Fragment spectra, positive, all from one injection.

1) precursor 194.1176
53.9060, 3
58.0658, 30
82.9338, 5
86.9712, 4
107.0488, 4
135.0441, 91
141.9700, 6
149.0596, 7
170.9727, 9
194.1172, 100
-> [M]+ of C11H16NO2; best candidate, uncertain: (4-carboxyphenyl)methyl-trimethylazanium, C[N+](C)(C)Cc1ccc(C(=O)O)cc1. Estimated probability 0.56. RT 5.2 min.
Chance of each structure for C11H16NO2 [M]+: (4-carboxyphenyl)methyl-trimethylazanium, C[N+](C)(C)Cc1ccc(C(=O)O)cc1 56% | (3-carboxyphenyl)methyl-trimethylazanium, C[N+](C)(C)Cc1cccc(C(=O)O)c1 6% | not listed 38%
Annotated peaks: 194.1172 C11H16NO2+ precursor | 149.0596 C9H9O2+ (loss of C2H7N) | 135.0441 C8H7O2+ (loss of C3H9N) | 107.0488 C7H7O+ (loss of C4H9NO) | 58.0658 C3H8N+

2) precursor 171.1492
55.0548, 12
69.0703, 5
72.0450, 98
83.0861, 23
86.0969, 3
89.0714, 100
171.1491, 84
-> Likely formula C9H18N2O ([M+H]+, ion C9H19N2O+). Estimated probability 0.89. RT 5.2 min.
Chance of each structure for C9H18N2O [M+H]+: 3-Cyclohexyl-1,1-dimethylurea, CN(C)C(=O)NC1CCCCC1 28% | not listed 72%
Annotated peaks: 171.1491 C9H19N2O+ precursor | 89.0714 C3H9N2O+ (loss of C6H10) | 83.0861 C6H11+ (loss of C3H8N2O) | 72.0450 C3H6NO+ (loss of C6H13N) | 69.0703 C5H9+ | 55.0548 C4H7+

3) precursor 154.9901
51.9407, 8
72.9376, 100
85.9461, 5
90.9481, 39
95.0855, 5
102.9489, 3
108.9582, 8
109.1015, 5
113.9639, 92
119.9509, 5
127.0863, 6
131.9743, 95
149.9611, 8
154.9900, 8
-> Reads as inorganic or metal-containing ion. Estimated probability 0.80. RT 5.1 min.

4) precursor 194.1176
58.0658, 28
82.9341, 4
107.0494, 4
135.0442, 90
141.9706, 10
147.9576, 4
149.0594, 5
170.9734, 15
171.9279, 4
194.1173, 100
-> [M]+ of C11H16NO2; best candidate, uncertain: (4-carboxyphenyl)methyl-trimethylazanium, C[N+](C)(C)Cc1ccc(C(=O)O)cc1. Estimated probability 0.56. RT 5.1 min.
Chance of each structure for C11H16NO2 [M]+: (4-carboxyphenyl)methyl-trimethylazanium, C[N+](C)(C)Cc1ccc(C(=O)O)cc1 56% | (3-carboxyphenyl)methyl-trimethylazanium, C[N+](C)(C)Cc1cccc(C(=O)O)c1 6% | not listed 38%
Annotated peaks: 194.1173 C11H16NO2+ precursor | 149.0594 C9H9O2+ (loss of C2H7N) | 135.0442 C8H7O2+ (loss of C3H9N) | 58.0658 C3H8N+

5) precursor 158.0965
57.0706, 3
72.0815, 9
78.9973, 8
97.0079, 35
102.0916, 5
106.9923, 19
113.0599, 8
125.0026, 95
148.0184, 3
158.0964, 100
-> No annotation. RT 5.1 min.

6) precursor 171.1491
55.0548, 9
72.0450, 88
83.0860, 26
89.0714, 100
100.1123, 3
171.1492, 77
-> Likely formula C9H18N2O ([M+H]+, ion C9H19N2O+). Estimated probability 0.90. RT 5.2 min.
Chance of each structure for C9H18N2O [M+H]+: 3-Cyclohexyl-1,1-dimethylurea, CN(C)C(=O)NC1CCCCC1 28% | not listed 72%
Annotated peaks: 171.1492 C9H19N2O+ precursor | 89.0714 C3H9N2O+ (loss of C6H10) | 83.0860 C6H11+ (loss of C3H8N2O) | 72.0450 C3H6NO+ (loss of C6H13N) | 55.0548 C4H7+

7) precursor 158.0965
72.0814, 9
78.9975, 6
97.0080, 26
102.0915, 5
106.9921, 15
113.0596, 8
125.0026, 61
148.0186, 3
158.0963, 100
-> Not annotated. RT 5.2 min.

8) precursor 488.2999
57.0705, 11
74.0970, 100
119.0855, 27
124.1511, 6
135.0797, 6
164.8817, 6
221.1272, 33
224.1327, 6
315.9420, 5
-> Ion formula probably C28H42NO6+. This scan alone may not settle the call. Estimated probability 0.72. RT 5.2 min.
Annotated peaks: 135.0797 C9H11O+ | 119.0855 C9H11+ | 74.0970 C4H12N+ | 57.0705 C4H9+

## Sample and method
Organism: Escherichia coli
Instrument: Q Exactive HF
Preparation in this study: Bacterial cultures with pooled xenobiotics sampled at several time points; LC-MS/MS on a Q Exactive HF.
Run details: treatment: control (no xenobiotics); method: Q Exactive HF; time: time point 5
Dataset: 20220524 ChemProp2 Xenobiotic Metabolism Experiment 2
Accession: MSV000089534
